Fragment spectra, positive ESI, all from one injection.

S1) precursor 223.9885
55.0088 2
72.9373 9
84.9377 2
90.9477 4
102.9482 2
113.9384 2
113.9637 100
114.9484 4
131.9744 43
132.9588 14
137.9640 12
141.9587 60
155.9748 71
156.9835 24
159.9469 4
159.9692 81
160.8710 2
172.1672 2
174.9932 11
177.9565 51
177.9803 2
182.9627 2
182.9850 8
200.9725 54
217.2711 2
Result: Likely inorganic or metal-containing ion. Retention 5.5 min.

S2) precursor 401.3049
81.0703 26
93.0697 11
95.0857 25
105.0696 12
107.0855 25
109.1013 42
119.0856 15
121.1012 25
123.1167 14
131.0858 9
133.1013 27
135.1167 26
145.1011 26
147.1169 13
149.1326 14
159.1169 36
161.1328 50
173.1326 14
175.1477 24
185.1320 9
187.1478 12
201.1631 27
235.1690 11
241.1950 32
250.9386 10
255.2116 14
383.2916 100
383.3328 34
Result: The ion is C26H41O3+. Class: Steroids and steroid derivatives. Retention 5.7 min.
Ranked candidates: Inecalcitol, CC(CC#CC(C)(C)O)C1CCC2C(=CC=C3CC(O)CC(O)C3)CCCC21C as [M+H]+ (0.11) | Dihomoavicholic acid, CC(CCCCC(=O)O)C1C(O)CC2C3C(O)CC4CC(O)CCC4(C)C3CCC21C as [M+H-2H2O]+ (0.06) | CC(CCCCC(=O)O)C1CCC2C3C(O)C(O)C4CC(O)CCC4(C)C3CCC12C as [M+H-2H2O]+ (0.05) | other (0.78)
Annotated peaks: 81.0703 C6H9+ | 93.0697 C7H9+ | 95.0857 C7H11+ | 105.0696 C8H9+ | 107.0855 C8H11+ | 109.1013 C8H13+ | 119.0856 C9H11+ | 121.1012 C9H13+ | 123.1167 C9H15+ | 131.0858 C10H11+ | 133.1013 C10H13+ | 135.1167 C10H15+ | 145.1011 C11H13+ | 147.1169 C11H15+ | 149.1326 C11H17+ | 159.1169 C12H15+ | 161.1328 C12H17+ | 173.1326 C13H17+ | 175.1477 C13H19+ | 185.1320 C14H17+ | 187.1478 C14H19+ | 201.1631 C15H21+ | 235.1690 C15H23O2+ | 241.1950 C18H25+ | 255.2116 C19H27+

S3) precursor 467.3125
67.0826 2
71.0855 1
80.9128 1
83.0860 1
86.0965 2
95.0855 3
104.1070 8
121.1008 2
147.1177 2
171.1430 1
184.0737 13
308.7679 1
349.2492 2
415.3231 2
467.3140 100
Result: Small ions: 147.1177 C11H15+, 121.1008 C9H13+, 104.1070 C5H14NO+, 95.0855 C7H11+, 86.0965 C5H12N+, 83.0860 C6H11+, 71.0855 C5H11+. Possible markers: 104.1070 (choline). Retention 5.6 min.

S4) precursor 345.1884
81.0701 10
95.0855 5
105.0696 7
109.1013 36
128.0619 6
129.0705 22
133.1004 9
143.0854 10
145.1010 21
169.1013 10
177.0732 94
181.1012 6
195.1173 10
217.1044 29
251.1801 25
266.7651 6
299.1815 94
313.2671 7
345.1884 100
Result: Likely formula C21H28O2S ([M+H]+, ion C21H29O2S+). Class: Prenol lipids. Retention 5.6 min.
Annotated peaks: 81.0701 C6H9+ | 95.0855 C7H11+ | 105.0696 C8H9+ | 109.1013 C8H13+ | 129.0705 C10H9+ | 133.1004 C10H13+ | 143.0854 C11H11+ | 145.1010 C11H13+ | 169.1013 C13H13+ | 177.0732 C11H13S+ | 181.1012 C14H13+ | 195.1173 C15H15+ | 217.1044 C14H17S+ | 251.1801 C19H23+ | 299.1815 C20H27S+ | 345.1884 C21H29O2S+ (precursor)

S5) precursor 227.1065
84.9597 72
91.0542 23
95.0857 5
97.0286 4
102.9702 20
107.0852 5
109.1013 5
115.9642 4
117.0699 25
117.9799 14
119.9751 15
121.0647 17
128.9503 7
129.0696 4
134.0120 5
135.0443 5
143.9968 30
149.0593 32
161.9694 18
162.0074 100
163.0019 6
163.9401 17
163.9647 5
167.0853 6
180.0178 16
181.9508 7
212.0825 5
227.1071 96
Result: The ion is C15H15O2+. A better scan would help confirm this. Some main peaks are unassigned, so the spectrum may be mixed. Retention 5.5 min.

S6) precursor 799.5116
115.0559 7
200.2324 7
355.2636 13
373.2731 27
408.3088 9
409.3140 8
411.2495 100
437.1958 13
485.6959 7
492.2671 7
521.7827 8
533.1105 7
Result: Best ion formula, uncertain: C48H72NaO8+. Retention 5.5 min.
Annotated peaks: 355.2636 C24H35O2+ | 411.2495 C24H36NaO4+

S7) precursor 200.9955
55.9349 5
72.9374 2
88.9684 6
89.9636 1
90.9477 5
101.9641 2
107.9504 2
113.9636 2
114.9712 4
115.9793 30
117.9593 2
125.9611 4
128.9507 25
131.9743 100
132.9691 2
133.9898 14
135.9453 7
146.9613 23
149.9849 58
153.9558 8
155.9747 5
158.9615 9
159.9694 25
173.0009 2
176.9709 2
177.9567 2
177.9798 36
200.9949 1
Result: Likely inorganic or metal-containing ion. Retention 5.4 min.

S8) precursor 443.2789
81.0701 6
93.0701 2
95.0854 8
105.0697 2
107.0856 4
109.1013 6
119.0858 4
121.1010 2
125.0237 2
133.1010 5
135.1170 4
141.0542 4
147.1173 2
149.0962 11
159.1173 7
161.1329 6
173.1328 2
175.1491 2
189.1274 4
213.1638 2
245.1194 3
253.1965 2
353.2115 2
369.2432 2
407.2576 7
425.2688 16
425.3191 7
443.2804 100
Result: Best ion formula, uncertain: C27H39O5+. A better scan would help confirm this. Retention 5.5 min.
Annotated peaks: 81.0701 C6H9+ | 93.0701 C7H9+ | 95.0854 C7H11+ | 105.0697 C8H9+ | 107.0856 C8H11+ | 109.1013 C8H13+ | 119.0858 C9H11+ | 121.1010 C9H13+ | 125.0237 C6H5O3+ | 133.1010 C10H13+ | 135.1170 C10H15+ | 141.0542 C7H9O3+ | 147.1173 C11H15+ | 149.0962 C10H13O+ | 159.1173 C12H15+ | 161.1329 C12H17+ | 173.1328 C13H17+ | 175.1491 C13H19+ | 189.1274 C13H17O+ | 213.1638 C16H21+ | 253.1965 C19H25+ | 353.2115 C23H29O3+ | 369.2432 C24H33O3+ | 407.2576 C27H35O3+ | 425.2688 C27H37O4+ | 443.2804 C27H39O5+ (precursor)

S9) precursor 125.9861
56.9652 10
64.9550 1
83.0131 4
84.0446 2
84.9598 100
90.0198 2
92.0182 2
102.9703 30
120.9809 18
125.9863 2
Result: Likely calcium adduct ion: CaC3H4NO2+. Retention 5.7 min.

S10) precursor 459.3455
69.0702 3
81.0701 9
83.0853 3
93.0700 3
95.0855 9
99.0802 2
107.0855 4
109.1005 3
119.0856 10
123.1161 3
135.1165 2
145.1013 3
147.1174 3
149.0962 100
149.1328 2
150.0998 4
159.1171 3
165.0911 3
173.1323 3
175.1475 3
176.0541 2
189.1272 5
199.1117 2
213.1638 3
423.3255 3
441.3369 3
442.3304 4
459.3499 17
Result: Best ion formula, uncertain: C29H47O4+. A better scan would help confirm this. Retention 5.6 min.
Annotated peaks: 81.0701 C6H9+ | 95.0855 C7H11+ | 119.0856 C9H11+ | 149.0962 C10H13O+ | 189.1272 C13H17O+ | 459.3499 C29H47O4+ (precursor)

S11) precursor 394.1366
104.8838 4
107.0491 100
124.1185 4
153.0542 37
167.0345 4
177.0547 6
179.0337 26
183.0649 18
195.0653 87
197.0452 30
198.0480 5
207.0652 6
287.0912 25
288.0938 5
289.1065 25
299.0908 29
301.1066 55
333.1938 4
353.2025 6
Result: Likely formula C23H20O6 ([M+H]+, ion C23H21O6+). Class: Diarylheptanoids. What was isolated is the M+1 isotope of that ion. Retention 5.6 min.

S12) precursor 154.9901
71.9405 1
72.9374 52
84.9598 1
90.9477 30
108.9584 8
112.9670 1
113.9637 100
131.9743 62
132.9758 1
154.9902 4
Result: Likely inorganic or metal-containing ion. Retention 5.5 min.

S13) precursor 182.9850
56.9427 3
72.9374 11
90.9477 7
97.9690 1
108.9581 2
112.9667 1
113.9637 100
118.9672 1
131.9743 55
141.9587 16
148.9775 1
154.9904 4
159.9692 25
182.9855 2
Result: Likely inorganic or metal-containing ion. Retention 5.6 min.

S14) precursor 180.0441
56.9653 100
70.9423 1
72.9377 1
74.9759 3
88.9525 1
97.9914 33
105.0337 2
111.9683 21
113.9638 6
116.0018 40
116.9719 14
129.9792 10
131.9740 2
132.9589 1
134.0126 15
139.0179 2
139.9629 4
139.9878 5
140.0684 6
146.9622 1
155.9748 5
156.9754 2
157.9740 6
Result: Likely calcium adduct ion: CaC6H10N3O+. Retention 5.6 min.

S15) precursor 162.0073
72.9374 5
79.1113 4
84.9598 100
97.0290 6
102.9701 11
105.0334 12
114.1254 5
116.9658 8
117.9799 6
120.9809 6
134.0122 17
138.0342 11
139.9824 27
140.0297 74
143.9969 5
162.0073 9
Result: Likely inorganic or metal-containing ion. Retention 5.7 min.

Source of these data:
Sample origin: Rattus norvegicus
Instrument: maXis
Material: feces
Method: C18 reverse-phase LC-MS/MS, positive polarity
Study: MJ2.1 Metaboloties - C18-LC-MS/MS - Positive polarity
